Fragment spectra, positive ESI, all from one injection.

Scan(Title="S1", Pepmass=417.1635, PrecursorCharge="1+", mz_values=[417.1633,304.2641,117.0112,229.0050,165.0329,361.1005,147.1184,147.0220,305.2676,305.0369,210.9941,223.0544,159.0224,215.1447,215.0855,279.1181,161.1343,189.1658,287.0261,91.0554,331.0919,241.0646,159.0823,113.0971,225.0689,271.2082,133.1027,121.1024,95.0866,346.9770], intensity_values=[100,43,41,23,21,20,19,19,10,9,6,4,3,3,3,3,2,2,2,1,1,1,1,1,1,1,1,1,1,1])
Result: Composition C19H31O6P2+; not identified further. Retention 49.1 min.
Peak assignments: 417.1633: precursor | 361.1005: C15H23O6P2+ | 305.0369: C11H15O6P2+ | 215.1447: C15H19O+ | 210.9941: C5H9O5P2+ | 159.0224: C6H8O3P+ | 147.1184: C11H15+ | 147.0220: C5H8O3P+

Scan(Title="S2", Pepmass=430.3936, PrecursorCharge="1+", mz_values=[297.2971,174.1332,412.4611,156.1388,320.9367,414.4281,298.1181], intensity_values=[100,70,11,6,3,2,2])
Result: Composition C25H52NO4+; not identified further. This scan alone may not settle the call. Retention 49.1 min.

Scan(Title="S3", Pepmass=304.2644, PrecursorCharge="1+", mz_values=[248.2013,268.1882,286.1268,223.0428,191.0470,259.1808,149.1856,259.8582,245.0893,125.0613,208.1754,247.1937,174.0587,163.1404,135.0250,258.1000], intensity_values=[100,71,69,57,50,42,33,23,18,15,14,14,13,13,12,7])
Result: Tentative composition C20H34NO+. This scan alone may not settle the call. Retention 49.1 min.

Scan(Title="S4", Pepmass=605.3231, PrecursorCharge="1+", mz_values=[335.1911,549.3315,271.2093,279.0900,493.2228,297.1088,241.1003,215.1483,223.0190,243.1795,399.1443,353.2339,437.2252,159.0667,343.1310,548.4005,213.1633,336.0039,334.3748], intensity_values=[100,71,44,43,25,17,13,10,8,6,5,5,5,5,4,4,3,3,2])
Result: Composition C33H51O6P2+; not identified further. This scan alone may not settle the call. Retention 49.5 min.

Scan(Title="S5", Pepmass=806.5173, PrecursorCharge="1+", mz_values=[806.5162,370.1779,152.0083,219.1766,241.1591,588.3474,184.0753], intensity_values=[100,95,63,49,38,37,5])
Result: Tentatively CC(C)Cc1cc(Cn2c(=O)n(Cc3cc(CC(C)C)c(O)c(C(C)(C)C)c3)c(=O)n(Cc3cc(CC(C)C)c(O)c(C(C)(C)C)c3)c2=O)cc(C(C)(C)C)c1O or a related isomer (C48H69N3O6, [M+Na]+). Likely class: Benzene and substituted derivatives. Retention 49.5 min.
Ranked candidates for C48H69N3O6 [M+Na]+: Irganox 3114, CC(C)(C)c1cc(Cn2c(=O)n(Cc3cc(C(C)(C)C)c(O)c(C(C)(C)C)c3)c(=O)n(Cc3cc(C(C)(C)C)c(O)c(C(C)(C)C)c3)c2=O)cc(C(C)(C)C)c1O (30%) | CC(C)Cc1cc(Cn2c(=O)n(Cc3cc(CC(C)C)c(O)c(C(C)(C)C)c3)c(=O)n(Cc3cc(CC(C)C)c(O)c(C(C)(C)C)c3)c2=O)cc(C(C)(C)C)c1O (3%) | not listed (67%)
Peak assignments: 806.5162: precursor | 152.0083: C3H3N3NaO3+

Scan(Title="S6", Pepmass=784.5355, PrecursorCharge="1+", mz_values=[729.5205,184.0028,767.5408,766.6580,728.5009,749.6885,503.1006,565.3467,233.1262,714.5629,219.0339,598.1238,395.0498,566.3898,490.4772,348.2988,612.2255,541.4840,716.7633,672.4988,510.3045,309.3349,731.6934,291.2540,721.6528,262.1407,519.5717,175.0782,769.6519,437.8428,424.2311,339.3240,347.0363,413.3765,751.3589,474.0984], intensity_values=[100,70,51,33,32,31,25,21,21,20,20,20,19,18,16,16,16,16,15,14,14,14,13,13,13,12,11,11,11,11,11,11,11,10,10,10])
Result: Tentative composition C48H70N3O6+. Another ion of the same compound would help confirm this. Retention 49.7 min.
Peak assignments: 566.3898: C35H52NO5+ | 565.3467: C37H45N2O3+ | 490.4772: C31H60N3O+ | 413.3765: C24H49N2O3+ | 291.2540: C16H35O4+ | 262.1407: C10H20N3O5+ | 175.0782: C11H11O2+

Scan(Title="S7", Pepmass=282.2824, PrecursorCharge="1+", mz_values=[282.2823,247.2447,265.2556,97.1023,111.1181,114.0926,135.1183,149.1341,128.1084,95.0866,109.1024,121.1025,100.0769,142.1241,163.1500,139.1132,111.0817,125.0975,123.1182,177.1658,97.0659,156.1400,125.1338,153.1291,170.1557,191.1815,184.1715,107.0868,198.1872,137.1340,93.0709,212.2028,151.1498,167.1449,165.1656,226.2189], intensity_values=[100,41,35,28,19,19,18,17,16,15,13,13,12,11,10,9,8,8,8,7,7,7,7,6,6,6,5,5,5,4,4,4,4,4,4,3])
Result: A weak lead: FA 18:1 amide, C18H35NO, [M+H]+. Retention 50.0 min.
Peak assignments: 282.2823: precursor | 265.2556: C18H33O+ | 247.2447: C18H31+ | 226.2189: C14H28NO+ | 212.2028: C13H26NO+ | 198.1872: C12H24NO+ | 184.1715: C11H22NO+ | 170.1557: C10H20NO+ | 167.1449: C11H19O+ | 165.1656: C12H21+ | 156.1400: C9H18NO+ | 153.1291: C10H17O+ | 151.1498: C11H19+ | 149.1341: C11H17+ | 142.1241: C8H16NO+ | 139.1132: C9H15O+ | 137.1340: C10H17+ | 135.1183: C10H15+ | 128.1084: C7H14NO+ | 125.1338: C9H17+ | 125.0975: C8H13O+ | 123.1182: C9H15+ | 121.1025: C9H13+ | 114.0926: C6H12NO+ | 111.1181: C8H15+ | 111.0817: C7H11O+ | 109.1024: C8H13+ | 107.0868: C8H11+ | 100.0769: C5H10NO+ | 97.1023: C7H13+ | 97.0659: C6H9O+ | 95.0866: C7H11+ | 93.0709: C7H9+

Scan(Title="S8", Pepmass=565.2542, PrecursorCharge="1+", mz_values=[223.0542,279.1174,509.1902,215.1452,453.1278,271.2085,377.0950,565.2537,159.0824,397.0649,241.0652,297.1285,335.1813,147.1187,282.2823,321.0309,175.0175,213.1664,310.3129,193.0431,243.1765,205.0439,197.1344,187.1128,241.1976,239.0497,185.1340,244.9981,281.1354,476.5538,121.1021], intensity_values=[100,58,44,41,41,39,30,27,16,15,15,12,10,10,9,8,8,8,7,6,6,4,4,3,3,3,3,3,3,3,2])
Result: Tentative composition C29H43O7P2+. Retention 50.0 min.
Peak assignments: 565.2537: precursor | 509.1902: C25H35O7P2+ | 453.1278: C21H27O7P2+ | 397.0649: C17H19O7P2+ | 377.0950: C15H23O7P2+ | 321.0309: C11H15O7P2+ | 271.2085: C19H27O+ | 243.1765: C17H23O+ | 215.1452: C15H19O+ | 213.1664: C16H21+ | 175.0175: C6H8O4P+ | 159.0824: C11H11O+ | 147.1187: C11H15+

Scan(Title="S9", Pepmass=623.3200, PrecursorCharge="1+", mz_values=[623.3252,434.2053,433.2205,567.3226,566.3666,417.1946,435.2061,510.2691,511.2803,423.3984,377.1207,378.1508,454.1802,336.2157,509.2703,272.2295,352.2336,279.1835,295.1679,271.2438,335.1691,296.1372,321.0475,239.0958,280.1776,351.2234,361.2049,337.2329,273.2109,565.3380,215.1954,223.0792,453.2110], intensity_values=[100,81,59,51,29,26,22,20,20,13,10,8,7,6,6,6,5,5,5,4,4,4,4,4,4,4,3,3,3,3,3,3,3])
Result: Tentative composition C33H51O7P2+. The selected precursor is its M+2 isotope peak. Retention 50.0 min.

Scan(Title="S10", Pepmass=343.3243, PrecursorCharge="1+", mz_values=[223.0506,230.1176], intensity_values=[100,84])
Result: Tentative composition C21H43O3+. This scan alone may not settle the call. Retention 50.0 min.

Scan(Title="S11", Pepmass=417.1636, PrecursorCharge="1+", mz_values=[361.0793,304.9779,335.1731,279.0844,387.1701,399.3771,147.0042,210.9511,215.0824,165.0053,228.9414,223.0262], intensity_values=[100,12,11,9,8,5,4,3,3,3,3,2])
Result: Composition C19H31O6P2+; not identified further. This scan alone may not settle the call. Some main peaks are unassigned, so the spectrum may be mixed. Retention 50.1 min.

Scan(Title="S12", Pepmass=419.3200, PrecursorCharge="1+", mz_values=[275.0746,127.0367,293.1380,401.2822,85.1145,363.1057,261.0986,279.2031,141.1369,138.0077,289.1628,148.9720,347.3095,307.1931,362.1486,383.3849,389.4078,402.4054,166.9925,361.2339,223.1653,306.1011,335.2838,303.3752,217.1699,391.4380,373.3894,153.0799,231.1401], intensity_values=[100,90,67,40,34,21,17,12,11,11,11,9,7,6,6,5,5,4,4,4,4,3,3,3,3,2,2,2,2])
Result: Tentative composition C26H43O4+. This scan alone may not settle the call. Some main peaks are unassigned, so the spectrum may be mixed. Retention 50.1 min.

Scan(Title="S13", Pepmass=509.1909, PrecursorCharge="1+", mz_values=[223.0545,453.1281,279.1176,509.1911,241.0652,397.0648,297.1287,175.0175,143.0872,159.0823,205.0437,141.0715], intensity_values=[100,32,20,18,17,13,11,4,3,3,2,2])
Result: Reads as metal adduct ion. Retention 50.1 min.

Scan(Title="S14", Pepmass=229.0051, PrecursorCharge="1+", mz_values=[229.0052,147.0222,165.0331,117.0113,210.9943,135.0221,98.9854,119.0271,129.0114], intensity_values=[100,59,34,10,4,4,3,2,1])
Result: Tentative composition C5H11O6P2+. Retention 50.8 min.
Peak assignments: 229.0052: precursor | 210.9943: C5H9O5P2+ | 147.0222: C5H8O3P+ | 135.0221: C4H8O3P+

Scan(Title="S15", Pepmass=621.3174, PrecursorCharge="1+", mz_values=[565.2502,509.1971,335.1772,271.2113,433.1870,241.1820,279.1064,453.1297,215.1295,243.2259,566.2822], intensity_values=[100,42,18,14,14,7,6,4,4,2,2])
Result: Likely formula C33H50O7P2 ([M+H]+, ion C33H51O7P2+). Likely class: Benzene and substituted derivatives. This scan alone may not settle the call. Retention 50.9 min.
Ranked candidates for C33H50O7P2 [M+H]+: CC(C)(C)c1ccc(OP2OCC3(CO2)COP(=O)(Oc2ccc(C(C)(C)C)cc2C(C)(C)C)OC3)c(C(C)(C)C)c1 (29%) | CC(C)(C)c1ccc(OP2(=O)OCC3(CO2)COP(=O)(c2ccc(C(C)(C)C)cc2C(C)(C)C)OC3)c(C(C)(C)C)c1 (in silico) (3%) | not listed (68%)
Peak assignments: 565.2502: C29H43O7P2+ | 453.1297: C21H27O7P2+ | 271.2113: C19H27O+ | 241.1820: C14H25O3+

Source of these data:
Source: Mus musculus
MS platform: LTQ Orbitrap Velos
Study design: Lipidomics of mouse dendritic cells infected with wild-type West Nile virus (NY strain), compared with mock-inoculated and untreated cells. Cells were sampled over a time course from 0 to 24 hours with two biological replicates per condition.
Preparation in this study: Lipid extraction from about 2x10^5 dendritic cells; LC-MS in positive ion mode on an LTQ Orbitrap Velos.
Material: dendritic cells
Method: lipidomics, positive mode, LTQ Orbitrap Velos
Time: 0 h
Treatment: untreated
Title: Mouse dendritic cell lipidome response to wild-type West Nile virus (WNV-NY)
